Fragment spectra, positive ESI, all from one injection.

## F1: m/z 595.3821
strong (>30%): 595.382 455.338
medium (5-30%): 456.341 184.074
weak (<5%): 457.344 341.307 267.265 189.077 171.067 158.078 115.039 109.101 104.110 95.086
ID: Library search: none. No formula scored well. Low-mass fragments fit 115.039 C5H7O3+, 109.101 C8H13+, 95.086 C7H11+. Eluted at 7.1 min.

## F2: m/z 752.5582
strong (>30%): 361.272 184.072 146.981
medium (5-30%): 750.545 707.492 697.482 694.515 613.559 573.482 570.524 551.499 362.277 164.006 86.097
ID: Best ion formula, uncertain: C43H79NO7P+. Eluted at 8.2 min.

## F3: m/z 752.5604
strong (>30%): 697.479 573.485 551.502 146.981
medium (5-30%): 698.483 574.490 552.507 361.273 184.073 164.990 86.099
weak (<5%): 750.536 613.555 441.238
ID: Best ion formula, uncertain: C43H79NO7P+. Some main peaks are unassigned, so the spectrum may be mixed. Eluted at 8.8 min.

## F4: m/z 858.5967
strong (>30%): 858.597 [C48H86NNaO8P+ precursor] 856.577 800.529 [C45H78NaO8P+•] 799.524 [C45H77NaO8P+ (C3H9N lost)] 675.533 184.072 [C9H12O4+•] 146.981 [C2H5NaO4P+]
medium (5-30%): 856.525 801.537 797.506 677.549 676.537 673.519 86.098
ID: A weak lead: PC 40:5, C48H86NO8P, [M+Na]+. Eluted at 9.0 min.

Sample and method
Source: Mus musculus
Instrument: impact
Preparation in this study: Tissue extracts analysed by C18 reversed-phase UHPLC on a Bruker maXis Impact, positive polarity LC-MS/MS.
Run details: treatment: Candida colonization; material: cervix; method: C18 RP-UHPLC positive maXis Impact
Accession: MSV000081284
